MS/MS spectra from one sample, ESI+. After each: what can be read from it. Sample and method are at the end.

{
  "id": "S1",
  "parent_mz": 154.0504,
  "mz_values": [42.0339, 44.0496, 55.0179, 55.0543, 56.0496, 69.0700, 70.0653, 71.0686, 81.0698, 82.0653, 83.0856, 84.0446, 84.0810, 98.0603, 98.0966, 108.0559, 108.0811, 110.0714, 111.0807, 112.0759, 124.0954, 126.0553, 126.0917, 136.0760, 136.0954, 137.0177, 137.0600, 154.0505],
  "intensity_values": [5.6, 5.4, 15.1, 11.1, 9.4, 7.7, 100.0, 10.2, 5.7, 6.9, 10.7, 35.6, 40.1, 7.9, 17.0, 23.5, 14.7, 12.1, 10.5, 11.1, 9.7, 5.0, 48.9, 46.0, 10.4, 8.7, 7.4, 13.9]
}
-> Ion formula probably C7H8NO3+. This scan alone may not settle the call. Energy setting: 40.

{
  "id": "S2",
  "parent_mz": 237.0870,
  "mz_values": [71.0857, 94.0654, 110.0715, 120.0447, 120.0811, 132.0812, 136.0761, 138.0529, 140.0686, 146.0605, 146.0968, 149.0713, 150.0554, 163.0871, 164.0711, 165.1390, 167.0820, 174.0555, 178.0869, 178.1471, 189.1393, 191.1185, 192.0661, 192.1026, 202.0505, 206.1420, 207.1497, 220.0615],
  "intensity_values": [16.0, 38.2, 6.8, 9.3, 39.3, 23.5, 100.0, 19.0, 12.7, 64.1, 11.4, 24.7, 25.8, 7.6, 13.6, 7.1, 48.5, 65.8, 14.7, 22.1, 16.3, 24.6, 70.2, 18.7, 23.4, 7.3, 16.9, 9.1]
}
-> Likely Formylkynurenine, NC(CC(=O)c1ccccc1NC=O)C(=O)O (C11H12N2O4, [M+H]+). Energy setting: 30.
Fragment ions: m/z 94.0654 C6H8N+ | m/z 120.0447 C7H6NO+ | m/z 120.0811 C8H10N+ | m/z 132.0812 C9H10N+ | m/z 136.0761 C8H10NO+ | m/z 146.0605 C9H8NO+ (C2H5NO3 lost) | m/z 146.0968 C10H12N+ (CHNO4 lost) | m/z 149.0713 C8H9N2O+ (C3H4O3 lost) | m/z 150.0554 C8H8NO2+ (C3H5NO2 lost) | m/z 163.0871 C9H11N2O+ (C2H2O3 lost) | m/z 164.0711 C9H10NO2+ (C2H3NO2 lost) | m/z 167.0820 C8H11N2O2+ (C3H2O2 lost) | m/z 174.0555 C10H8NO2+ (CH5NO2 lost) | m/z 178.0869 C10H12NO2+ (CHNO2 lost) | m/z 192.0661 C10H10NO3+ (CH3NO lost) | m/z 202.0505 C11H8NO3+ (H2O + NH3 lost) | m/z 220.0615 C11H10NO4+ (NH3 lost)
Ranked candidates for C11H12N2O4 [M+H]+: Formylkynurenine, NC(CC(=O)c1ccccc1NC=O)C(=O)O: 0.76 | 4-(2-aminophenyl)-2-formamido-4-oxobutanoic acid, Nc1ccccc1C(=O)CC(NC=O)C(=O)O: 0.12 | not listed: 0.12

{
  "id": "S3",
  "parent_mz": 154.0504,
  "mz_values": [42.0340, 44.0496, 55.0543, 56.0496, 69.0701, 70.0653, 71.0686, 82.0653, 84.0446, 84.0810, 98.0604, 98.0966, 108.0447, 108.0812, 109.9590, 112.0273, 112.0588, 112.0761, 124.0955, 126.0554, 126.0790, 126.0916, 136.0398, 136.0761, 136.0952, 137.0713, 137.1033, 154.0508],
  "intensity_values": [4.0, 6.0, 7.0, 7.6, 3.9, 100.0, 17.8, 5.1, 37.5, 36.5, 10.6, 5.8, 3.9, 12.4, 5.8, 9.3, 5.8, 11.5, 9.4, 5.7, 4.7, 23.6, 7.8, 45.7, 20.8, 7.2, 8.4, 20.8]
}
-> Ion formula probably C7H8NO3+. Energy setting: 40.

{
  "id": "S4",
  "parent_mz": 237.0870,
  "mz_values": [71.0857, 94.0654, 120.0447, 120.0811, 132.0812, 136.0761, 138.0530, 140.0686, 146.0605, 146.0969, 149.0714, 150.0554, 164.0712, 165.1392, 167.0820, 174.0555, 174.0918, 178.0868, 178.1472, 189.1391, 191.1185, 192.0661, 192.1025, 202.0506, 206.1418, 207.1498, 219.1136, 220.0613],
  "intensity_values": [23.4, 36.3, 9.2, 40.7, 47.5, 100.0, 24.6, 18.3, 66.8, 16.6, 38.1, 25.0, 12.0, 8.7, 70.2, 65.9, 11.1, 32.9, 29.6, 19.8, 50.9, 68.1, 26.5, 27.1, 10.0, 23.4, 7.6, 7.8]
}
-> Likely Formylkynurenine, NC(CC(=O)c1ccccc1NC=O)C(=O)O (C11H12N2O4, [M+H]+). Energy setting: 30.
Fragment ions: m/z 94.0654 C6H8N+ | m/z 120.0447 C7H6NO+ | m/z 120.0811 C8H10N+ | m/z 132.0812 C9H10N+ | m/z 136.0761 C8H10NO+ | m/z 146.0605 C9H8NO+ (C2H5NO3 lost) | m/z 146.0969 C10H12N+ (CHNO4 lost) | m/z 149.0714 C8H9N2O+ (C3H4O3 lost) | m/z 150.0554 C8H8NO2+ (C3H5NO2 lost) | m/z 164.0712 C9H10NO2+ (C2H3NO2 lost) | m/z 167.0820 C8H11N2O2+ (C3H2O2 lost) | m/z 174.0555 C10H8NO2+ (CH5NO2 lost) | m/z 178.0868 C10H12NO2+ (CHNO2 lost) | m/z 192.0661 C10H10NO3+ (CH3NO lost) | m/z 202.0506 C11H8NO3+ (H2O + NH3 lost) | m/z 220.0613 C11H10NO4+ (NH3 lost)
Ranked candidates for C11H12N2O4 [M+H]+: Formylkynurenine, NC(CC(=O)c1ccccc1NC=O)C(=O)O: 0.76 | 4-(2-aminophenyl)-2-formamido-4-oxobutanoic acid, Nc1ccccc1C(=O)CC(NC=O)C(=O)O: 0.12 | not listed: 0.12

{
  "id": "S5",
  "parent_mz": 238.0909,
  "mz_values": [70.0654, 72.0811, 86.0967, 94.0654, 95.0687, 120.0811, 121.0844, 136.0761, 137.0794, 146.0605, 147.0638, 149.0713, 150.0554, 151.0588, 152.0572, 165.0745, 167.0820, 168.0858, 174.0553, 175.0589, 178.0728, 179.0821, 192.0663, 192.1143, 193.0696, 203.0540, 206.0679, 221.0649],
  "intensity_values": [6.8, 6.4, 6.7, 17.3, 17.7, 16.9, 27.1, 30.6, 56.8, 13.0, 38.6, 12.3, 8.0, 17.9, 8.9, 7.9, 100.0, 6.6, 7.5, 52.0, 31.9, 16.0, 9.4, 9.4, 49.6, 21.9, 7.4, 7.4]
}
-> The ion is C11H13N2O4+. What was isolated is the M+1 isotope of that ion. Energy setting: 30.

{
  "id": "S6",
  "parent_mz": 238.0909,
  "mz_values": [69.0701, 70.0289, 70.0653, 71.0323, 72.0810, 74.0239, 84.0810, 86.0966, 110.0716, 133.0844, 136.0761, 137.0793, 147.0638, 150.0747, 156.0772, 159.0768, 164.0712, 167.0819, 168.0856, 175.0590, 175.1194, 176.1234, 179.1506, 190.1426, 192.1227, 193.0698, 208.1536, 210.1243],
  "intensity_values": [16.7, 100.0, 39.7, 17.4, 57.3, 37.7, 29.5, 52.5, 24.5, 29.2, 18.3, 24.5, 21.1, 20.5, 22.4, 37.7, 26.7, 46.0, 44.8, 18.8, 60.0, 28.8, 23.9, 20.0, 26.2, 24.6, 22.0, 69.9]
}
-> Ion formula probably C11H13N2O4+. What was isolated is the M+1 isotope of that ion. Energy setting: 30.

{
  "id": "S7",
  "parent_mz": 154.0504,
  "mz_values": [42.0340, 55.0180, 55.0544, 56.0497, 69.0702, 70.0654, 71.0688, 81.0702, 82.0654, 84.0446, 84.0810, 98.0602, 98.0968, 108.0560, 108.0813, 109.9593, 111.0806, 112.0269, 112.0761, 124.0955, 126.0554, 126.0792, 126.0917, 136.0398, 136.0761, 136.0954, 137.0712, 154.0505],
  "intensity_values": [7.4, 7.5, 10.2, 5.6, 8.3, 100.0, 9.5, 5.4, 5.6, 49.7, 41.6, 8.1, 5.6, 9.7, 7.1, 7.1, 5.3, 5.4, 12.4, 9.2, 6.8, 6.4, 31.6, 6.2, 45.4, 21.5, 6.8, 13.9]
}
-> Ion formula probably C7H8NO3+. Energy setting: 40.
Fragment ions: m/z 42.0340 C2H4N+ | m/z 55.0180 C3H3O+ (C4H5NO2 lost) | m/z 55.0544 C4H7+ (C3HNO3 lost) | m/z 56.0497 C3H6N+ (C4H2O3 lost) | m/z 70.0654 C4H8N+ (C3O3 lost) | m/z 82.0654 C5H8N+ (C2O3 lost) | m/z 84.0446 C4H6NO+ (C3H2O2 lost) | m/z 98.0602 C5H8NO+ (C2O2 lost) | m/z 126.0554 C6H8NO2+ (CO lost) | m/z 136.0398 C7H6NO2+ (H2O lost) | m/z 154.0505 C7H8NO3+ (precursor)

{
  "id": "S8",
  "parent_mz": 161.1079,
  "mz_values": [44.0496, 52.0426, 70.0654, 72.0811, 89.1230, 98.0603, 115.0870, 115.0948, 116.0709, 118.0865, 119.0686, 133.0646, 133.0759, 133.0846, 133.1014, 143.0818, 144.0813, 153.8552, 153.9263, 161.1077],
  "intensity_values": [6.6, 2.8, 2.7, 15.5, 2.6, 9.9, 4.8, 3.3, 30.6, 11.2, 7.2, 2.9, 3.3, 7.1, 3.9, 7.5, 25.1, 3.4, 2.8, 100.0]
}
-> C10H13N2+; most likely C10H12N2 as [M+H]+. No structure assigned. Energy setting: 20.

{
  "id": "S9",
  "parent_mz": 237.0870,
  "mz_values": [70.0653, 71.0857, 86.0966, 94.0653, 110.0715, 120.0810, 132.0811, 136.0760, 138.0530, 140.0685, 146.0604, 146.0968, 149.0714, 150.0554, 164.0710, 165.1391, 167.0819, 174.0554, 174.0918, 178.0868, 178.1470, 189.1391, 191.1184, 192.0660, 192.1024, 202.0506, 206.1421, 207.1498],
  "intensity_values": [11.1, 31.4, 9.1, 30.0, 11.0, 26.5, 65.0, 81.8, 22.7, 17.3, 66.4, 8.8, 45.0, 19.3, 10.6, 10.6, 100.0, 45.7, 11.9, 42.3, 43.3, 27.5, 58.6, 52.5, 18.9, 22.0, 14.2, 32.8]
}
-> Likely Formylkynurenine, NC(CC(=O)c1ccccc1NC=O)C(=O)O (C11H12N2O4, [M+H]+). Energy setting: 30.
Fragment ions: m/z 70.0653 C4H8N+ | m/z 94.0653 C6H8N+ | m/z 120.0810 C8H10N+ | m/z 132.0811 C9H10N+ | m/z 136.0760 C8H10NO+ | m/z 146.0604 C9H8NO+ (C2H5NO3 lost) | m/z 146.0968 C10H12N+ (CHNO4 lost) | m/z 149.0714 C8H9N2O+ (C3H4O3 lost) | m/z 150.0554 C8H8NO2+ (C3H5NO2 lost) | m/z 164.0710 C9H10NO2+ (C2H3NO2 lost) | m/z 167.0819 C8H11N2O2+ (C3H2O2 lost) | m/z 174.0554 C10H8NO2+ (CH5NO2 lost) | m/z 178.0868 C10H12NO2+ (CHNO2 lost) | m/z 192.0660 C10H10NO3+ (CH3NO lost) | m/z 202.0506 C11H8NO3+ (H2O + NH3 lost)
Ranked candidates for C11H12N2O4 [M+H]+: Formylkynurenine, NC(CC(=O)c1ccccc1NC=O)C(=O)O: 0.76 | 4-(2-aminophenyl)-2-formamido-4-oxobutanoic acid, Nc1ccccc1C(=O)CC(NC=O)C(=O)O: 0.12 | not listed: 0.12

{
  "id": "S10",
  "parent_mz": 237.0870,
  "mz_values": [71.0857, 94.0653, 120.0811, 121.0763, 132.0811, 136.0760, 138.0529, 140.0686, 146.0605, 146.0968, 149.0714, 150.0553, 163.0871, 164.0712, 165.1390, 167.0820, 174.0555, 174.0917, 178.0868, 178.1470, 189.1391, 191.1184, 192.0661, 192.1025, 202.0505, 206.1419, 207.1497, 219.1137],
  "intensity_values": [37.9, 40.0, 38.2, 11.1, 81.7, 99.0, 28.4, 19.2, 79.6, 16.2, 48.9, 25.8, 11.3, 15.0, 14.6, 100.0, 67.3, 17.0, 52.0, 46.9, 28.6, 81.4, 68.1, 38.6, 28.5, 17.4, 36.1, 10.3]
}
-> Likely Formylkynurenine, NC(CC(=O)c1ccccc1NC=O)C(=O)O (C11H12N2O4, [M+H]+). Energy setting: 30.
Fragment ions: m/z 94.0653 C6H8N+ | m/z 120.0811 C8H10N+ | m/z 121.0763 C7H9N2+ | m/z 132.0811 C9H10N+ | m/z 136.0760 C8H10NO+ | m/z 146.0605 C9H8NO+ (C2H5NO3 lost) | m/z 146.0968 C10H12N+ (CHNO4 lost) | m/z 149.0714 C8H9N2O+ (C3H4O3 lost) | m/z 150.0553 C8H8NO2+ (C3H5NO2 lost) | m/z 163.0871 C9H11N2O+ (C2H2O3 lost) | m/z 164.0712 C9H10NO2+ (C2H3NO2 lost) | m/z 167.0820 C8H11N2O2+ (C3H2O2 lost) | m/z 174.0555 C10H8NO2+ (CH5NO2 lost) | m/z 178.0868 C10H12NO2+ (CHNO2 lost) | m/z 192.0661 C10H10NO3+ (CH3NO lost) | m/z 202.0505 C11H8NO3+ (H2O + NH3 lost)
Ranked candidates for C11H12N2O4 [M+H]+: Formylkynurenine, NC(CC(=O)c1ccccc1NC=O)C(=O)O: 0.76 | 4-(2-aminophenyl)-2-formamido-4-oxobutanoic acid, Nc1ccccc1C(=O)CC(NC=O)C(=O)O: 0.12 | not listed: 0.12

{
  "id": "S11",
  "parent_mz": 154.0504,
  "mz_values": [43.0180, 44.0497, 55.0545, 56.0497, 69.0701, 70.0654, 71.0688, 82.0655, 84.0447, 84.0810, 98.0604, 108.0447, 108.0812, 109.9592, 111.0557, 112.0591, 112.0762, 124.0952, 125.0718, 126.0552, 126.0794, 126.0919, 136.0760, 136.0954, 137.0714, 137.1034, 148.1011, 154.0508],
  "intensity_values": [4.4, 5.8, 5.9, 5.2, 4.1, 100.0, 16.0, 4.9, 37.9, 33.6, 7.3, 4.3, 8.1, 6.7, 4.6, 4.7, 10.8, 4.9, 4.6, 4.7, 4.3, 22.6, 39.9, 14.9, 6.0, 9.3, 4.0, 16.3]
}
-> Ion formula probably C7H8NO3+. Energy setting: 40.
Fragment ions: m/z 43.0180 C2H3O+ | m/z 55.0545 C4H7+ (C3HNO3 lost) | m/z 56.0497 C3H6N+ (C4H2O3 lost) | m/z 70.0654 C4H8N+ (C3O3 lost) | m/z 82.0655 C5H8N+ (C2O3 lost) | m/z 84.0447 C4H6NO+ (C3H2O2 lost) | m/z 98.0604 C5H8NO+ (C2O2 lost) | m/z 108.0447 C6H6NO+ (CH2O2 lost) | m/z 126.0552 C6H8NO2+ (CO lost) | m/z 154.0508 C7H8NO3+ (precursor)

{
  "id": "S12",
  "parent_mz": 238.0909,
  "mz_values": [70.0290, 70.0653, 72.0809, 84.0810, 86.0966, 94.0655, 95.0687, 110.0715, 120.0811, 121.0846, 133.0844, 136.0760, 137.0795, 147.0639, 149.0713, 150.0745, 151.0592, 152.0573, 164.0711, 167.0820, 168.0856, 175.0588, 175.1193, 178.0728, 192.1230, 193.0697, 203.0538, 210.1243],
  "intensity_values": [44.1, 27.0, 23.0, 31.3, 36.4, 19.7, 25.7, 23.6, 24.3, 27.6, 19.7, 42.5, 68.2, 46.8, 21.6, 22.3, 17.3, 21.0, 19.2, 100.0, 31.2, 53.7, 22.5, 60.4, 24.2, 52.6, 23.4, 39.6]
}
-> The ion is C11H13N2O4+. What was isolated is the M+1 isotope of that ion. Energy setting: 30.

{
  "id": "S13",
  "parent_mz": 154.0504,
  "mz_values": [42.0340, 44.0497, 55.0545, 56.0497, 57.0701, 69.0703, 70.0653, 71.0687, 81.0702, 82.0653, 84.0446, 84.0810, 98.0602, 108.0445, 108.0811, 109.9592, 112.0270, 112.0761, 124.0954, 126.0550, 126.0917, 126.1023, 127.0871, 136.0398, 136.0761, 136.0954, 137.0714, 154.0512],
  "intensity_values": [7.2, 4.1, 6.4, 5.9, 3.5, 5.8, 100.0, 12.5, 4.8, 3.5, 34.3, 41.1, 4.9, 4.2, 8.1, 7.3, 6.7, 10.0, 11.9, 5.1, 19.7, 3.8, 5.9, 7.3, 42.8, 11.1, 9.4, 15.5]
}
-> Ion formula probably C7H8NO3+. Energy setting: 40.

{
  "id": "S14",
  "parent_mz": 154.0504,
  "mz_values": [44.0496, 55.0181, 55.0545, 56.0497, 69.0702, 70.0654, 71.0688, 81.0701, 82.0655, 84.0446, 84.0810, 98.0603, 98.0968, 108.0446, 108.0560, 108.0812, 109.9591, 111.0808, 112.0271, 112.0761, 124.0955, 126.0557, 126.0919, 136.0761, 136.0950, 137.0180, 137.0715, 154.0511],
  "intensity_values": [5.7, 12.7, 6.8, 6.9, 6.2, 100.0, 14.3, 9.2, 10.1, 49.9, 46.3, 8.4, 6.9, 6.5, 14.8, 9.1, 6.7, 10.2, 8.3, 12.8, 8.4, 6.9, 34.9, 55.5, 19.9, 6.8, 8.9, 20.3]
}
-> Ion formula probably C7H8NO3+. Energy setting: 40.

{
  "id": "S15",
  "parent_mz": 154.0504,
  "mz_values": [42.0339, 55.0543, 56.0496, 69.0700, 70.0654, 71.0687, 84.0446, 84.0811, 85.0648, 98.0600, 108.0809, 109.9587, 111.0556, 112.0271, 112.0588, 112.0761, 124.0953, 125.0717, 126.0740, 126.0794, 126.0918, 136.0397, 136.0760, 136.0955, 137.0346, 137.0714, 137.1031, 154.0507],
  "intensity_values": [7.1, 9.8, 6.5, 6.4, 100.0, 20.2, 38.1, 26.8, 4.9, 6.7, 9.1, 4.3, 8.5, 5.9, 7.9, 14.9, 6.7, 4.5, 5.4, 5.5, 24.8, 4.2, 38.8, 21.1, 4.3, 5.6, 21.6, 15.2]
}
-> Ion formula probably C7H8NO3+. Energy setting: 40.

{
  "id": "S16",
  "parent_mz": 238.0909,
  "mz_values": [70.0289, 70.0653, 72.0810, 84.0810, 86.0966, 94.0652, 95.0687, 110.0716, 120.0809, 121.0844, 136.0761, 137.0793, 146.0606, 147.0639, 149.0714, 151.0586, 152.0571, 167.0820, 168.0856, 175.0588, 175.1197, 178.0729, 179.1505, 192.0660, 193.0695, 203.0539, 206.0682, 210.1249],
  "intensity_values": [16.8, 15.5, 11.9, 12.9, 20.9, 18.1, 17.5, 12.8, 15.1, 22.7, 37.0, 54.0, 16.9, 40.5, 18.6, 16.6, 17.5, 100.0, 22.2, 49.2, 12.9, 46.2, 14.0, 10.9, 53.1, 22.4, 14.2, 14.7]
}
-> The ion is C11H13N2O4+. What was isolated is the M+1 isotope of that ion. Energy setting: 30.

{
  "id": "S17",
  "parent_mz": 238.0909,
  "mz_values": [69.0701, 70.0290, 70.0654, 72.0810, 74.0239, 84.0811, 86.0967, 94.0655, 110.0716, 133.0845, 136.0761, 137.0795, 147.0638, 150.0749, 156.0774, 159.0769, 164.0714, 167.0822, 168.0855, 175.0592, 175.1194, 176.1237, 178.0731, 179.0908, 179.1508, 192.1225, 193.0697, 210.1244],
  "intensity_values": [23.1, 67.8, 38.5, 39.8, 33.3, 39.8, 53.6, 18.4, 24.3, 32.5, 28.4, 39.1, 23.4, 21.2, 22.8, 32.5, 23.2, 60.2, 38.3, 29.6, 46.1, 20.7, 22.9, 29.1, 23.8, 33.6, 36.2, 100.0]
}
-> Ion formula probably C11H13N2O4+. What was isolated is the M+1 isotope of that ion. Energy setting: 30.

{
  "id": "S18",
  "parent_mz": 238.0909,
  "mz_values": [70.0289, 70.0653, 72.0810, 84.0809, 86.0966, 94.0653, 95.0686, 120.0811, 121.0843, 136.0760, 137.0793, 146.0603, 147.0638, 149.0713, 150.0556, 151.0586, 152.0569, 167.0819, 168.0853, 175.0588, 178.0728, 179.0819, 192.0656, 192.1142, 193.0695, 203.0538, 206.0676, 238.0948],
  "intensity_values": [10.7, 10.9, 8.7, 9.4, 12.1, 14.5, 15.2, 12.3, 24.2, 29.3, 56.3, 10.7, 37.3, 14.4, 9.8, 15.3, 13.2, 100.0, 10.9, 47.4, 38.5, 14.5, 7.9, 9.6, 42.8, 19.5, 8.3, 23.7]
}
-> The ion is C11H13N2O4+. What was isolated is the M+1 isotope of that ion. Energy setting: 30.

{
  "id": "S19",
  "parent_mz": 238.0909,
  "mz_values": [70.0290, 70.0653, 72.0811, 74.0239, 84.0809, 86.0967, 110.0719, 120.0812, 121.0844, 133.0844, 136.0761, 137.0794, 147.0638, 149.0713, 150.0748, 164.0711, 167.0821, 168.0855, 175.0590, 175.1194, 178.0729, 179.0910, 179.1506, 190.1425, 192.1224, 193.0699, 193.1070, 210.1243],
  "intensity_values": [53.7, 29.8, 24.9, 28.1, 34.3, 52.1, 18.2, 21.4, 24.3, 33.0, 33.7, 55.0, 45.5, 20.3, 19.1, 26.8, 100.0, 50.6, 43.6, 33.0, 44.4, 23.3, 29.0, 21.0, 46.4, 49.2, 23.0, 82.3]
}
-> The ion is C11H13N2O4+. What was isolated is the M+1 isotope of that ion. Energy setting: 30.

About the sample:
Source: Bacteroides uniformis
Mass spectrometer: Thermo Orbitrap Exploris 480
Sample: medium: tryptic soy broth; strain: strain G9; material: culture supernatant; sample source: Human gut bacteria; condition: Control
Dataset: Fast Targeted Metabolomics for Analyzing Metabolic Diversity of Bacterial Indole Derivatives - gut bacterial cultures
